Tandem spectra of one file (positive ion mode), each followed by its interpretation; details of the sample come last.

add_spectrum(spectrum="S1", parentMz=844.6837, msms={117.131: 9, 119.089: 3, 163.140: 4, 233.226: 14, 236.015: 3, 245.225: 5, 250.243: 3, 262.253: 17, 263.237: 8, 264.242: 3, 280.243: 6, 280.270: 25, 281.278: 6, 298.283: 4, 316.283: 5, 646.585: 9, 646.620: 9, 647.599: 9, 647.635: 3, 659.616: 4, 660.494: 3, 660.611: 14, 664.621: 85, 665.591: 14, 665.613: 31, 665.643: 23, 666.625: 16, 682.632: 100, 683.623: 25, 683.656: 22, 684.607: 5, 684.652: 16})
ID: Likely the lipid HexCer 42:1;O4 (C48H93NO10, [M+H]+). (p = 0.76). Elutes at 5.2 min. Collision energy 20.

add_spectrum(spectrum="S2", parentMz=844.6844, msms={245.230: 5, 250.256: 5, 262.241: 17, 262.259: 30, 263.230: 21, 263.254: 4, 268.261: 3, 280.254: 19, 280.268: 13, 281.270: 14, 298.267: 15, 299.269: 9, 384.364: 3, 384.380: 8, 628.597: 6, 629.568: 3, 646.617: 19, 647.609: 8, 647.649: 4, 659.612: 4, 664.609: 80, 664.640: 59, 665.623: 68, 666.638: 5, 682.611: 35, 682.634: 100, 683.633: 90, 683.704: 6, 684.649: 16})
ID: A weak lead: HexCer 42:1;O4, C48H93NO10, [M+H]+. A better scan would help confirm this. (p = 0.55). Elutes at 5.3 min. Collision energy 20.

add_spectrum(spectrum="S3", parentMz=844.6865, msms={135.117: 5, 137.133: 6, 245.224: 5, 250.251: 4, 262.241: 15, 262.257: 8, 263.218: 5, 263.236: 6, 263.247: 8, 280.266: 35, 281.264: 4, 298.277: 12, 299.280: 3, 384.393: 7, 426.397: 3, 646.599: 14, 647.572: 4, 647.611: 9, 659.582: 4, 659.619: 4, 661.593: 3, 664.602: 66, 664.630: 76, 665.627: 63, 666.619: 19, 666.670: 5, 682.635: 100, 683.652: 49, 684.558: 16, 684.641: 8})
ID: Likely formula C48H93NO10 ([M+H]+, ion C48H94NO10+). Likely class: Sphingolipids. A better scan would help confirm this. (p = 0.92). Elutes at 5.3 min. Collision energy 20.

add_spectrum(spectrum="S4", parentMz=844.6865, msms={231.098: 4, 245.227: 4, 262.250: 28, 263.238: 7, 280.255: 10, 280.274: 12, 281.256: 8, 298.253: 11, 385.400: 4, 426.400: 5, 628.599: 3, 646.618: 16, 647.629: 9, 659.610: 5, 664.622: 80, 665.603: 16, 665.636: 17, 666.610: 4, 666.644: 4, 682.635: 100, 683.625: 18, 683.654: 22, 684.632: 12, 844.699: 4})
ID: Likely the lipid HexCer 42:1;O4 (C48H93NO10, [M+H]+). (p = 0.87). Elutes at 5.3 min. Collision energy 20.

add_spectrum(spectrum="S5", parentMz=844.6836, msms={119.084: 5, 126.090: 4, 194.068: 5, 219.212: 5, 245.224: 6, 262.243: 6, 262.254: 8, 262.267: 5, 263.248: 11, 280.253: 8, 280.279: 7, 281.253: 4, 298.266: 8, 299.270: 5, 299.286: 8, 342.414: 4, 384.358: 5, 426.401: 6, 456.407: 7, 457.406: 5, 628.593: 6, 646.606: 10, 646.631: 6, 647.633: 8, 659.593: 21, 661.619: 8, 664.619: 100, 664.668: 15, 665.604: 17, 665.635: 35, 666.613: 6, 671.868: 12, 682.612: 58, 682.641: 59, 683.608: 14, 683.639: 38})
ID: Likely formula C48H93NO10 ([M+H]+, ion C48H94NO10+). (p = 0.70). Elutes at 5.3 min. Collision energy 20.

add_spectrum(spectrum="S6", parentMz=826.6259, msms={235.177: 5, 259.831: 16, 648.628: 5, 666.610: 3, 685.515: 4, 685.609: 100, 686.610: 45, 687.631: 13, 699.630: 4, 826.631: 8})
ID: Likely the lipid PE 42:3 (C47H88NO8P, [M+H]+). A better scan would help confirm this. (p = 0.81). Elutes at 5.5 min. Collision energy 20.

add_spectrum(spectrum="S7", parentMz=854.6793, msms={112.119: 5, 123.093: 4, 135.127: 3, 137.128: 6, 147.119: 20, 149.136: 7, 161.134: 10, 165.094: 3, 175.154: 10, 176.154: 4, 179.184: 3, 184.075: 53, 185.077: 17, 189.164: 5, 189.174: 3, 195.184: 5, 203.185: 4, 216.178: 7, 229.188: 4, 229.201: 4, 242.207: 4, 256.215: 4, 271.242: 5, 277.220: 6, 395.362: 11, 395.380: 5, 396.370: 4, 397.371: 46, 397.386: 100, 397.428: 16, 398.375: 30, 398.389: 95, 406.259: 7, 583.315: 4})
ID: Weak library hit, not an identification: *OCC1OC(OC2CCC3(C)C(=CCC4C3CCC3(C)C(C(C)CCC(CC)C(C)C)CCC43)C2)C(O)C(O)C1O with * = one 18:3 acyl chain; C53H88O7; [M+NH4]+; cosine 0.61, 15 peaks. Elutes at 5.6 min. Collision energy 20.

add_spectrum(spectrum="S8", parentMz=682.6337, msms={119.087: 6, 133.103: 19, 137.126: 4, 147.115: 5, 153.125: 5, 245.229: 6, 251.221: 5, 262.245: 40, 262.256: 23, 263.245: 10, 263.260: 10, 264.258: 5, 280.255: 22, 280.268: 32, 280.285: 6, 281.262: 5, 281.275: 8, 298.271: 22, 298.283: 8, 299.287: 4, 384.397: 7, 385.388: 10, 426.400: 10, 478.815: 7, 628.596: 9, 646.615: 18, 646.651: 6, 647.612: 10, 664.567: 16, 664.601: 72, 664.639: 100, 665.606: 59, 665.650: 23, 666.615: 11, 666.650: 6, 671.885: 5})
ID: Ion formula probably C42H84NO5+. Some main peaks are unassigned, so the spectrum may be mixed. Elutes at 5.7 min. Collision energy 20.

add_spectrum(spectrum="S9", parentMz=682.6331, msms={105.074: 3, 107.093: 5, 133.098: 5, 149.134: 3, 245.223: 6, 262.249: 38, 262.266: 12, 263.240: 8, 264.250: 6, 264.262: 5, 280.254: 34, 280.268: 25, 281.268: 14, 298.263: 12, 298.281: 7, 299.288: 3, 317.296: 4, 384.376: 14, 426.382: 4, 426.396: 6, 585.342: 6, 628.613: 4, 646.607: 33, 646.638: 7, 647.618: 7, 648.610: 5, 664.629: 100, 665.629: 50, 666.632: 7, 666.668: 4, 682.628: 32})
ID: Likely formula C42H83NO5 ([M+H]+, ion C42H84NO5+). A better scan would help confirm this. (p = 0.91). Elutes at 5.7 min. Collision energy 20.

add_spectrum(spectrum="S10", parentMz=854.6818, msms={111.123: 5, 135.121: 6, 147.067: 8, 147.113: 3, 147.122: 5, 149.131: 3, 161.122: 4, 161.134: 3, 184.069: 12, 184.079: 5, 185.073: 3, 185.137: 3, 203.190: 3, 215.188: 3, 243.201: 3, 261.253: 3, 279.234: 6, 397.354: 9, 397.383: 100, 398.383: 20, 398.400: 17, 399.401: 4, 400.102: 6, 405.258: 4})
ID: Ion formula probably C53H92NO7+. Likely class: Steroids and steroid derivatives. (p = 0.80). Elutes at 5.7 min. Collision energy 20.

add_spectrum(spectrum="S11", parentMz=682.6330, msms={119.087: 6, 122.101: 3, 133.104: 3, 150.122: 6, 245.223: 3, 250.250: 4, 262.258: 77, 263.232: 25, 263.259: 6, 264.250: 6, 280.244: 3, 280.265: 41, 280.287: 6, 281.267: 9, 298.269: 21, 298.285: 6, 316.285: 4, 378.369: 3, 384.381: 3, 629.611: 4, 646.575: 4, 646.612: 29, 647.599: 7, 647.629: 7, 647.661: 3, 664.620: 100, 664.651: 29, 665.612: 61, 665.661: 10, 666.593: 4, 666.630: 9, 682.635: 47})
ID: Likely formula C42H83NO5 ([M+H]+, ion C42H84NO5+). A better scan would help confirm this. (p = 0.91). Elutes at 5.7 min. Collision energy 20.

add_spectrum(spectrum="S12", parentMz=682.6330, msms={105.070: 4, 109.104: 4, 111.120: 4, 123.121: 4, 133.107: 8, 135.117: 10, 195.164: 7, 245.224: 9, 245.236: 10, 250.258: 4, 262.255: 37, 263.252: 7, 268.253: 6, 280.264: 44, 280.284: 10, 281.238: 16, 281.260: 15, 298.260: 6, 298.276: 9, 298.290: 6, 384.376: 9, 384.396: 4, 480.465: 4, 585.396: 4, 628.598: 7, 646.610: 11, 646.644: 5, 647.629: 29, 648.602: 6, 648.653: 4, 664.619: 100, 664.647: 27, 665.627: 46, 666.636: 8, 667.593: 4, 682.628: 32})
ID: Likely formula C42H83NO5 ([M+H]+, ion C42H84NO5+). (p = 0.79). Elutes at 5.7 min. Collision energy 20.

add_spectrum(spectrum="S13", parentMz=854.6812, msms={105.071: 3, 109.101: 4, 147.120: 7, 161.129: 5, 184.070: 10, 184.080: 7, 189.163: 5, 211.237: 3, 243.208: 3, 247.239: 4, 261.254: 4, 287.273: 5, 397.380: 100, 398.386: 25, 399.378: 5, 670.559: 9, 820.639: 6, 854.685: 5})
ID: Likely CCC=CCC=CCC=CCCCCCCCC(=O)OCC1OC(OC2CCC3(C)C(=CCC4C3CCC3(C)C(C(C)CCC(CC)C(C)C)CCC43)C2)C(O)C(O)C1O or a close isomer (C53H88O7, [M+NH4]+). Likely class: Steroids and steroid derivatives. (p = 0.74). Elutes at 5.7 min. Collision energy 20.
Ranked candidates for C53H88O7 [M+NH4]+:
- CCC=CCC=CCC=CCCCCCCCC(=O)OCC1OC(OC2CCC3(C)C(=CCC4C3CCC3(C)C(C(C)CCC(CC)C(C)C)CCC43)C2)C(O)C(O)C1O: 0.16
- CCCCCCC=CCC=CCCCCCCCC(=O)OCC1OC(OC2CCC3(C)C(=CCC4C3CCC3(C)C(C(C)C=CC(C)C(C)C)CCC43)C2)C(O)C(O)C1O: 0.05
- C=C(C)C(CC)CCC(C)C1CCC2C3CC=C4CC(OC5OC(COC(=O)CCCCCCCC=CCC=CCCCCC)C(O)C(O)C5O)CCC4(C)C3CCC12C: 0.03
- something else: 0.76

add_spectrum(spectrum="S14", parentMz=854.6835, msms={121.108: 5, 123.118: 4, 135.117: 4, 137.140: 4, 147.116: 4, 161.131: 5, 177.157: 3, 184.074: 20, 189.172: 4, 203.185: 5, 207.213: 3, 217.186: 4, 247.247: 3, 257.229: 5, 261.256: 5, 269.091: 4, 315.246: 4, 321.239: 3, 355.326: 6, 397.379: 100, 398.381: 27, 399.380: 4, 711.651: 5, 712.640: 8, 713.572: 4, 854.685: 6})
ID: Likely formula C53H88O7 ([M+NH4]+, ion C53H92NO7+). (p = 0.83). Elutes at 5.7 min. Collision energy 20.
Ranked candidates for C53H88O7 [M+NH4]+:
- C=C(C)C(CC)CCC(C)C1CCC2C3CC=C4CC(OC5OC(COC(=O)CCCCCCCC=CCC=CCCCCC)C(O)C(O)C5O)CCC4(C)C3CCC12C: 0.30
- CCCCCCC=CCC=CCCCCCCCC(=O)OCC1OC(OC2CCC3(C)C(=CCC4C3CCC3(C)C(C(C)C=CC(C)C(C)C)CCC43)C2)C(O)C(O)C1O: 0.08
- something else: 0.62

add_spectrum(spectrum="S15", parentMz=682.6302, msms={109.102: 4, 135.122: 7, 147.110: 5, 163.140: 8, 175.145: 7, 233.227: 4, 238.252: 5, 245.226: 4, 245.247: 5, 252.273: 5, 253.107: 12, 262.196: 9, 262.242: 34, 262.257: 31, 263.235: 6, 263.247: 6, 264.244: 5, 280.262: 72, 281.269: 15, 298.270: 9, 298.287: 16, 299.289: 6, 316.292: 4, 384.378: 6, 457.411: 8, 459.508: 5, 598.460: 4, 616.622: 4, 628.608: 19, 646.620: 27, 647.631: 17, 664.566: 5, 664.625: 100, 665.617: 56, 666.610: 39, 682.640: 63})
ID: Ion formula probably C42H84NO5+. (p = 0.53). Elutes at 5.7 min. Collision energy 20.

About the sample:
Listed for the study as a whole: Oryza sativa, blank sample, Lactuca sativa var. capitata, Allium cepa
MS platform: Waters Xevo G2 Q-Tof
Run details: tissue: root; organism: Arctium lappa
Data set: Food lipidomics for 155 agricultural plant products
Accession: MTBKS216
